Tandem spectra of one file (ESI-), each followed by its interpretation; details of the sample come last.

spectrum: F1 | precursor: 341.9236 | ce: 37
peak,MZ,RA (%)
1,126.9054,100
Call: Reads as inorganic or metal-containing ion. (p = 0.65). tR 25.9 min.

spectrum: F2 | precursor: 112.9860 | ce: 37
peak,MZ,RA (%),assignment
1,68.9960,100,CF3- loss of CO2
2,72.4027,7,
3,72.4062,6,
4,72.6154,5,
5,76.4300,6,
Call: Likely formula C2HF3O2 ([M-H]-, ion C2F3O2-). Likely class: Carboxylic acids and derivatives. This scan alone may not settle the call. (p = 0.92). tR 26.0 min.
Candidates for C2HF3O2 [M-H]-, with the chance of each: 0.44 Trifluoroacetic acid, O=C(O)C(F)(F)F; 0.14 2,2-difluoro-2-hydroxyacetyl fluoride, O=C(F)C(O)(F)F; 0.03 fluoro 2,2-difluoroacetate, O=C(OF)C(F)F; 0.39 none of these

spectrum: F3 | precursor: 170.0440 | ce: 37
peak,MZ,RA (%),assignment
1,69.9560,7,
2,79.0864,9,
3,88.3083,9,
4,88.5589,7,
5,102.0563,100,C4H8NO2- loss of CHNaO2
6,120.6395,8,
7,136.7584,9,
8,140.6886,8,
Call: Ion formula probably C5H9NNaO4-. Another ion of the same compound would help confirm this. (p = 0.88). tR 26.0 min.

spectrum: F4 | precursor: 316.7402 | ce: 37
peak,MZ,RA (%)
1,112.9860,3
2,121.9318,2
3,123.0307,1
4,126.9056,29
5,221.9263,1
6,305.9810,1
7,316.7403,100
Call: Reads as inorganic or metal-containing ion. (p = 0.65). tR 26.0 min.

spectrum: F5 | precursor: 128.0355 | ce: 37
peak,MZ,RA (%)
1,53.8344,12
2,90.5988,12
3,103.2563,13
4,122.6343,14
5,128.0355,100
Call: Ion formula probably C5H6NO3-. Another ion of the same compound would help confirm this. tR 26.1 min.

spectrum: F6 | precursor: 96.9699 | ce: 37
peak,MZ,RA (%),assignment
1,60.0374,3,
2,62.9455,3,
3,78.9593,100,CClO2- loss of H2O
4,96.9695,4,CH2ClO3- (precursor)
Call: Ion formula probably CH2ClO3-. This scan alone may not settle the call. (p = 0.81). tR 26.1 min.

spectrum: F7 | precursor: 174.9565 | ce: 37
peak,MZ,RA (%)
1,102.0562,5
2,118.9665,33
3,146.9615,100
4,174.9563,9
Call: Reads as inorganic or metal-containing ion. (p = 0.80). tR 26.3 min.

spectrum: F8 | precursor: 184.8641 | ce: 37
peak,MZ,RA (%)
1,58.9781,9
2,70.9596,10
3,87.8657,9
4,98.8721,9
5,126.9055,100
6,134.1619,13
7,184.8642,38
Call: Reads as inorganic or metal-containing ion. (p = 0.65). tR 26.3 min.

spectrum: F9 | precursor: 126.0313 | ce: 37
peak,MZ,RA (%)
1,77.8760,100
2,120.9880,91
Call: Ion formula probably C4H4N3O2-. This scan alone may not settle the call. Some main peaks are unassigned, so the spectrum may be mixed. The spectrum may be mixed. tR 26.3 min.

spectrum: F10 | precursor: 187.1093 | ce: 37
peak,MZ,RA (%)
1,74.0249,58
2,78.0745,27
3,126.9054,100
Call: Likely formula C8H16N2O3 ([M-H]-, ion C8H15N2O3-). Some main peaks are unassigned, so the spectrum may be mixed. tR 26.3 min.

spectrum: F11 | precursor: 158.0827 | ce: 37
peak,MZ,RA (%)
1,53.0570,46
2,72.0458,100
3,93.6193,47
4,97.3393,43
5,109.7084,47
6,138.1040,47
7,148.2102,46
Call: Likely formula C7H13NO3 ([M-H]-, ion C7H12NO3-). Some main peaks are unassigned, so the spectrum may be mixed. tR 26.4 min.

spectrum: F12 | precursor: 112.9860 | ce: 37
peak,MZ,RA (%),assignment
1,57.8520,6,
2,66.6843,6,
3,68.9959,100,CF3- loss of CO2
4,71.6770,21,
5,88.7619,6,
6,97.3574,6,
Call: Likely Trifluoroacetic acid, O=C(O)C(F)(F)F (C2HF3O2, [M-H]-). This scan alone may not settle the call. (p = 0.77). tR 26.4 min.
Candidates for C2HF3O2 [M-H]-, with the chance of each: 0.77 Trifluoroacetic acid, O=C(O)C(F)(F)F; 0.23 none of these

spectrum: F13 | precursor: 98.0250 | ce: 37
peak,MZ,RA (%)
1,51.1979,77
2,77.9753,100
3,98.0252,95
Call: Composition C4H4NO2-; not identified further. This scan alone may not settle the call. Some main peaks are unassigned, so the spectrum may be mixed. tR 26.4 min.

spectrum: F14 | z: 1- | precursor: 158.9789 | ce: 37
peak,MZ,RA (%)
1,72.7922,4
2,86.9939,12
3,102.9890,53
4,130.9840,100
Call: Likely magnesium adduct ion: MgC3H3O6-. (p = 0.86). tR 26.5 min.

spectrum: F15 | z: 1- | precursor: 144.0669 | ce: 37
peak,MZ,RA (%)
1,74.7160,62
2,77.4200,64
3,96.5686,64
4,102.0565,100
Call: Composition C6H10NO3-; not identified further. This scan alone may not settle the call. Some main peaks are unassigned, so the spectrum may be mixed. tR 26.5 min.

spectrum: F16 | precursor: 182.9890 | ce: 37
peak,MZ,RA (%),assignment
1,68.9959,65,CF3-
2,72.2789,5,
3,85.8761,3,
4,111.2916,4,
5,112.9860,100,C2F3O2- loss of CHF3
6,148.4150,4,
Call: Composition C3HF6O2-; not identified further. (p = 0.95). tR 26.5 min.

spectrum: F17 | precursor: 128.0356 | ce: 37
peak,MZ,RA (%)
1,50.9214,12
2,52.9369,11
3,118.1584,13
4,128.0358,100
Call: Ion formula probably C5H6NO3-. tR 26.5 min.

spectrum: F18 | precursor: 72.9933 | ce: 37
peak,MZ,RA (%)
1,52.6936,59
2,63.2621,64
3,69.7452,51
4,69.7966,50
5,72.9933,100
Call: Ion formula probably C2HO3-. May be an in-source fragment. tR 26.5 min.

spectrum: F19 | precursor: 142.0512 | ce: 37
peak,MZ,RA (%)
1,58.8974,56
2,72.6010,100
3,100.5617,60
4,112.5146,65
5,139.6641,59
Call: Ion formula probably C6H8NO3-. Another ion of the same compound would help confirm this. Some main peaks are unassigned, so the spectrum may be mixed. tR 26.6 min.

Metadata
Species: Mus musculus
Acquired on: Thermo Q Exactive Plus Orbitrap
Study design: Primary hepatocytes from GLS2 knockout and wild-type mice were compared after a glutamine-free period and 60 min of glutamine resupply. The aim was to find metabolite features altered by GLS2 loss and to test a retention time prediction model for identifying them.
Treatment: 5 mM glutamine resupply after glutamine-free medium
Time: 60 min after glutamine
Genotype: wild type
Material: primary hepatocytes
Sample: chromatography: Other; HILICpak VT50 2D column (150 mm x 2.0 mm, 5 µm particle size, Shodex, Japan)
Study: GLS2KO vs WT mouse hepatocytes
